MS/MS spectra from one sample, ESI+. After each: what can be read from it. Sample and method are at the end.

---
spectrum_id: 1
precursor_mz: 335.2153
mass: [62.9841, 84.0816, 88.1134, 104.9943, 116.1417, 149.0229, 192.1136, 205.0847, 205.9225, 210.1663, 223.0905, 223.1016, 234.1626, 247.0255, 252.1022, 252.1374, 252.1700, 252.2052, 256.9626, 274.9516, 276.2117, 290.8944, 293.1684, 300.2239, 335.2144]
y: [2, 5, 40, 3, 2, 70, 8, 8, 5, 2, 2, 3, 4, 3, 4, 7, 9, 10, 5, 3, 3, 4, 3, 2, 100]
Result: Low-mass fragments fit 88.1134 C5H14N+, 84.0816 C5H10N+. Formula: undetermined. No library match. Retention 14.8 min.

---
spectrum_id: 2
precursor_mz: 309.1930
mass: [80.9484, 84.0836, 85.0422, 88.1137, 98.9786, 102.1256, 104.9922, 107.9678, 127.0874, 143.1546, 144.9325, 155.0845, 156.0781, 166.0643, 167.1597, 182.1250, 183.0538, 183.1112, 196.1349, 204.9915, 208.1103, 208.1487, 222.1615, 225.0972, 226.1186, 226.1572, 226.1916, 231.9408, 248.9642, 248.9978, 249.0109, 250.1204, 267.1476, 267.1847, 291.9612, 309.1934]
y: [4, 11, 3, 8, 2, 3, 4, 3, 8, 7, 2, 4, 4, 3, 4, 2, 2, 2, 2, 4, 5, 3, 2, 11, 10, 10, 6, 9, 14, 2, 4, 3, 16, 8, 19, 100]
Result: Mass differences fit C2H2O to 267.1847, C3H6 to 267.1476, C3H9N to 250.1204. Low-mass fragments fit 143.1546 C8H19N2+, 127.0874 C6H11N2O+. Formula: undetermined. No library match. Retention 15.4 min.

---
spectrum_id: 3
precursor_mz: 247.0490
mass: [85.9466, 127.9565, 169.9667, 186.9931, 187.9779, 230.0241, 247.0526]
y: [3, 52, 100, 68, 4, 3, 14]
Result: Tentative formulas, best first: C7H11N4O4S+ 0.87. Top candidate: [M+H]+ of C7H10N4O4S. Assuming C7H11N4O4S+: fragments: 187.9779 C4H2N3O4S+, 186.9931 C4H3N4O3S+, 169.9667 C4N3O3S+. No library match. Retention 16.3 min.

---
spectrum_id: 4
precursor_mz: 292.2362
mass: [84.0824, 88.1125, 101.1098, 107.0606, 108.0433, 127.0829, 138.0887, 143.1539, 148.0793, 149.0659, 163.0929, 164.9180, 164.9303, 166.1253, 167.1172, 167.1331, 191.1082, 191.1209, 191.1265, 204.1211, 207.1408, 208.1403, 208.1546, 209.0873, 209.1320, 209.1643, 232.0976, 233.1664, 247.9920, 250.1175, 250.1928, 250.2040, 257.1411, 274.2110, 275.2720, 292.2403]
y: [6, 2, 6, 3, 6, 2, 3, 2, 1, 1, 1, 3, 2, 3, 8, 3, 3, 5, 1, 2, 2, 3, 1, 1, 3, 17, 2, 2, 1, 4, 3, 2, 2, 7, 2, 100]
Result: Low-mass fragments fit 143.1539 C8H19N2+, 88.1125 C5H14N+. Formula: undetermined. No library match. Retention 17.9 min.

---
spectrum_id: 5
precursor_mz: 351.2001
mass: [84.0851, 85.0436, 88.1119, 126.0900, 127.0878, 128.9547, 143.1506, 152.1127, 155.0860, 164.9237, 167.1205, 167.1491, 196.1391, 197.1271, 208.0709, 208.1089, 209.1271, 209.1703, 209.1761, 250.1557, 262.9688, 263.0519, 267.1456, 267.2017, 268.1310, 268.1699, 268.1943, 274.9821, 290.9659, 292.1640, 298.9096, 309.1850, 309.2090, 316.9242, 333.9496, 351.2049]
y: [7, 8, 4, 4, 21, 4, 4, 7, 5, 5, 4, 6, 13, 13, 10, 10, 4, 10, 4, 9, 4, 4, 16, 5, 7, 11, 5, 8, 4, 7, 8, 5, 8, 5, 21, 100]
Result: Low-mass fragments fit 127.0878 C6H11N2O+, 88.1119 C5H14N+. Formula: undetermined. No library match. Retention 17.9 min.

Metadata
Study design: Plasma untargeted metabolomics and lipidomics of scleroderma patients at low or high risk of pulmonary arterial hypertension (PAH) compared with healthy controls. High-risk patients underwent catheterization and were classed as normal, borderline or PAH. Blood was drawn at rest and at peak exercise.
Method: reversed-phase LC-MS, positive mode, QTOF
Run type: pooled QC
Title: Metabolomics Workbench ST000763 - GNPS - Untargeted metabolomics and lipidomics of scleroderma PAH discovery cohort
